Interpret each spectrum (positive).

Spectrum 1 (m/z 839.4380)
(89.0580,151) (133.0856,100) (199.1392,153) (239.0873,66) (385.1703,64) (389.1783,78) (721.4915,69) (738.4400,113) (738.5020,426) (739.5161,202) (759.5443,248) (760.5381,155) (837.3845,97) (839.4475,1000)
No confident match or formula. It comes off at 5.7 min.

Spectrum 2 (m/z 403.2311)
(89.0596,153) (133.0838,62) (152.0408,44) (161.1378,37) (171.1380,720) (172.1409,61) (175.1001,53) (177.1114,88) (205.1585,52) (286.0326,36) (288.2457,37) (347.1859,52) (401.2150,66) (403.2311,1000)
Fragments with one fitting formula: 171.1380 C10H19O2+, 89.0596 C4H9O2+. It comes off at 5.0 min.

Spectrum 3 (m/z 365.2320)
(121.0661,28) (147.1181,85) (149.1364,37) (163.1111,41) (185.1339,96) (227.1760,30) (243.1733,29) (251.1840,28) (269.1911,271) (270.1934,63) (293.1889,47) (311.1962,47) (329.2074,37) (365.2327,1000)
The ion is C21H33O5+. A better scan would help confirm this. It comes off at 3.5 min.

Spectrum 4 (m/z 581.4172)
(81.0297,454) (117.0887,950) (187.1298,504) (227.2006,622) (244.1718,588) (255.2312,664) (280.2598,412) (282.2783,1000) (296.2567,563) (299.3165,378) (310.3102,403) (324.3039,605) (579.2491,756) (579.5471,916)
Ion formula probably C35H58NaO5+. Another ion of the same compound would help confirm this. It comes off at 9.0 min.

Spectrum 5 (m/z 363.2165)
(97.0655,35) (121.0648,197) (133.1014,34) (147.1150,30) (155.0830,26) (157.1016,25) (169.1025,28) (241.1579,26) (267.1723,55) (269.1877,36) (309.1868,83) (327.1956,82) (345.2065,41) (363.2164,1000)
Likely Hydrocortisone, CC12CCC(=O)C=C1CCC1C2C(O)CC2(C)C1CCC2(O)C(=O)CO (C21H30O5, [M+H]+). Class: Steroids and steroid derivatives. (p = 0.71). It comes off at 3.7 min.
Peak assignments: m/z 97.0655 C6H9O+ | m/z 121.0648 C8H9O+ | m/z 133.1014 C10H13+ | m/z 157.1016 C12H13+ | m/z 241.1579 C17H21O+ | m/z 267.1723 C19H23O+ loss of C2H8O4 | m/z 269.1877 C19H25O+ loss of C2H6O4 | m/z 327.1956 C21H27O3+ loss of 2 H2O | m/z 345.2065 C21H29O4+ loss of H2O | m/z 363.2164 precursor
Chance of each structure for C21H30O5 [M+H]+: 0.71 Hydrocortisone, CC12CCC(=O)C=C1CCC1C2C(O)CC2(C)C1CCC2(O)C(=O)CO | 0.04 CC12CCC(=O)C=C1CCC1(O)C2CCC2(C)C1CCC2(O)C(=O)CO | 0.25 other

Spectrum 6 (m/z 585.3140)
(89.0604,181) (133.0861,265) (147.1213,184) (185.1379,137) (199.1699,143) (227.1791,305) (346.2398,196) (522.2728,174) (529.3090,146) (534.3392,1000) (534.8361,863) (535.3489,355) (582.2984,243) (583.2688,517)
Fragments with one fitting formula: 133.0861 C6H13O3+, 89.0604 C4H9O2+. It comes off at 5.7 min.

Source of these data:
Species: Homo sapiens
Acquired on: maXis
Study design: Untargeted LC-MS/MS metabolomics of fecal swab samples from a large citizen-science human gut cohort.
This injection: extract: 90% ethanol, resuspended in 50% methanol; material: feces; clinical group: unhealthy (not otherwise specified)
Dataset: AmericanGut3K dataset
Repository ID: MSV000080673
